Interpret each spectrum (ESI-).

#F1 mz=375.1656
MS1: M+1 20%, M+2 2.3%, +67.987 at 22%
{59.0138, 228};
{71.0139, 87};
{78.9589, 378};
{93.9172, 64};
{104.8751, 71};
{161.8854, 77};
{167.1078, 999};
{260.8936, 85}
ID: C17H27O9-; most likely C16H26O7 as [M+HCOO]-. No structure assigned. RT = 7.7 min Energy setting: 60.
Assigned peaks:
59.0138: C2H3O2-
71.0139: C3H3O2-
167.1078: C10H15O2-

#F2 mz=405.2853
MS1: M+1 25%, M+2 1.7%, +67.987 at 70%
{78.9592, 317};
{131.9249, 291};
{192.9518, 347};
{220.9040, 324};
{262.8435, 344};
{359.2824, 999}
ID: Composition C21H41O7-; not identified further. A better scan would help confirm this. Some main peaks are unassigned, so the spectrum may be mixed. RT = 7.8 min Energy setting: 60.

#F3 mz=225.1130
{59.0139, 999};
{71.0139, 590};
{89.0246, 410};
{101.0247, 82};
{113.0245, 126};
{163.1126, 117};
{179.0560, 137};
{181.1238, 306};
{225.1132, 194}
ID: C12H17O4-; most likely C12H18O4 as [M-H]-. No structure assigned. The spectrum may be mixed. RT = 7.6 min Energy setting: 60.
Assigned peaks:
59.0139: C2H3O2-
71.0139: C3H3O2-
89.0246: C3H5O3-
101.0247: C4H5O3-
113.0245: C5H5O3-
163.1126: C11H15O- (CH2O3 lost)
181.1238: C11H17O2- (CO2 lost)
225.1132: C12H17O4- (precursor)

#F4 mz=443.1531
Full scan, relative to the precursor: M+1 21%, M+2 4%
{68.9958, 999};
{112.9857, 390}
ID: Best ion formula, uncertain: C18H28NaO11-. This ion alone may not settle the call. RT = 7.7 min Energy setting: 60.
Assigned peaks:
68.9958: CH2NaO2-
112.9857: C2H2NaO4-

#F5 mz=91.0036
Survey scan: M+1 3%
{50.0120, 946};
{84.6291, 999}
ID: Best ion formula, uncertain: C2H3O4-. A better scan would help confirm this. RT = 7.6 min Energy setting: 60.

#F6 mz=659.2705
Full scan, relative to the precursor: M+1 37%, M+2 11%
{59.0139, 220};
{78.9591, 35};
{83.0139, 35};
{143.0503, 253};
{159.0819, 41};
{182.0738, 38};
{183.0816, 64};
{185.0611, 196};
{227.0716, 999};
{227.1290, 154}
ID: C34H43O13-; most likely C34H44O13 as [M-H]-. No structure assigned. RT = 7.8 min Energy setting: 60.
Assigned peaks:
59.0139: C2H3O2-
143.0503: C10H7O-
159.0819: C11H11O-
183.0816: C13H11O-
185.0611: C12H9O2-
227.0716: C14H11O3-
227.1290: C12H19O4-

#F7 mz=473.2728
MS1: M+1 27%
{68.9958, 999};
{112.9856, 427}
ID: Best ion formula, uncertain: C22H42NaO9-. This ion alone may not settle the call. RT = 7.8 min Energy setting: 60.
Assigned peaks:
68.9958: CH2NaO2-
112.9856: C2H2NaO4-

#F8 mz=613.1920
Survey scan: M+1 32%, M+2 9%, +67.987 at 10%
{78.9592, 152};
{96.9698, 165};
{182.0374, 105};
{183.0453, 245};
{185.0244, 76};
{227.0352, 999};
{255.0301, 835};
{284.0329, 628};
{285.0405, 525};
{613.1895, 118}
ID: [M-H]- of C31H34O13; a weak lead is CC(C)(O)C1CC=C(C(=O)OCC2OC(Oc3c(-c4ccc(O)cc4)oc4cc(O)cc(O)c4c3=O)C(O)C(O)C2O)CC1 or something close to it. Likely class: Flavonoids. RT = 7.6 min Energy setting: 60.
Candidates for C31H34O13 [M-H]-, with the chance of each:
39% CC(C)(O)C1CC=C(C(=O)OCC2OC(Oc3c(-c4ccc(O)cc4)oc4cc(O)cc(O)c4c3=O)C(O)C(O)C2O)CC1
61% something else
Assigned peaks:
183.0453: C12H7O2-
227.0352: C13H7O4-
284.0329: C15H8O6-•
285.0405: C15H9O6-
613.1895: C31H33O13- (precursor)

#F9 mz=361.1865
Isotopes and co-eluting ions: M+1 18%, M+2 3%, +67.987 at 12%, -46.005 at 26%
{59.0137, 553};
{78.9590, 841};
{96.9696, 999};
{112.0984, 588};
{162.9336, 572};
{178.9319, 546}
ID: Best ion formula, uncertain: C17H29O8-. This ion alone may not settle the call. Some main peaks are unassigned, so the spectrum may be mixed. RT = 7.8 min Energy setting: 60.

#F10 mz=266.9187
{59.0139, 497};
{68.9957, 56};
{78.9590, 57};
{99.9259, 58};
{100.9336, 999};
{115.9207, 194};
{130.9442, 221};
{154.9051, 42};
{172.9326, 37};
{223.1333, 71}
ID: Reads as inorganic or metal-containing ion. The spectrum may be mixed. RT = 7.6 min Energy setting: 60.

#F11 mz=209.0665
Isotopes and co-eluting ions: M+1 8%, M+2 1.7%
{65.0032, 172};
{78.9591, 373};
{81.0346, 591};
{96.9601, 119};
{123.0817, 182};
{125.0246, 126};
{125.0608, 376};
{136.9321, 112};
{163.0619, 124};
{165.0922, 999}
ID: Composition C7H13O7-; not identified further. RT = 7.7 min Energy setting: 60.

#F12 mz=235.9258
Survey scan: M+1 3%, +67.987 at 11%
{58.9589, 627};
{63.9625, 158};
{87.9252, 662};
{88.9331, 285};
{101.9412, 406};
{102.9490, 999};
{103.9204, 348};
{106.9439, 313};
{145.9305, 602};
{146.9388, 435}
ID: Reads as inorganic or metal-containing ion. RT = 7.6 min Energy setting: 60.

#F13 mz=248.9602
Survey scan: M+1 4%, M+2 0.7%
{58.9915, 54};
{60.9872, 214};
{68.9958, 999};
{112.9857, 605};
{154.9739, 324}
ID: Reads as inorganic or metal-containing ion. RT = 7.6 min Energy setting: 60.

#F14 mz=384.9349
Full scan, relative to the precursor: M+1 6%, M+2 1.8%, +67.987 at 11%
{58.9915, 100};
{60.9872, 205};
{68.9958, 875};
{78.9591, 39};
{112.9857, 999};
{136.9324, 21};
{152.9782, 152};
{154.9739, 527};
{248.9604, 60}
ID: Reads as inorganic or metal-containing ion. RT = 7.8 min Energy setting: 60.

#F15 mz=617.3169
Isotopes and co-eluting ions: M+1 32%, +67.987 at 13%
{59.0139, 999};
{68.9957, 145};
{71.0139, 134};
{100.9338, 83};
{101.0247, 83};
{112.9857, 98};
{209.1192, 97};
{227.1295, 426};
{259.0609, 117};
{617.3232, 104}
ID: Best ion formula, uncertain: C30H49O13-. RT = 7.6 min Energy setting: 60.
Assigned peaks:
59.0139: C2H3O2-
71.0139: C3H3O2-
101.0247: C4H5O3-
209.1192: C12H17O3-
227.1295: C12H19O4-
259.0609: C14H11O5-
617.3232: C30H49O13- (precursor)

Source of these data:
Mass spectrometer: Thermo Q Exactive Orbitrap
Study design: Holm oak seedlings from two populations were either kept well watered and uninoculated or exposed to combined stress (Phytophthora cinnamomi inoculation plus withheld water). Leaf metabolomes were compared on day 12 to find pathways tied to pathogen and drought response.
Sample: method: negative mode; run type: pooled QC; chromatography: Reversed phase; ACQUITY UPLC BEH C18 (100 x 2.1mm,1.7um); material: Plant
Study: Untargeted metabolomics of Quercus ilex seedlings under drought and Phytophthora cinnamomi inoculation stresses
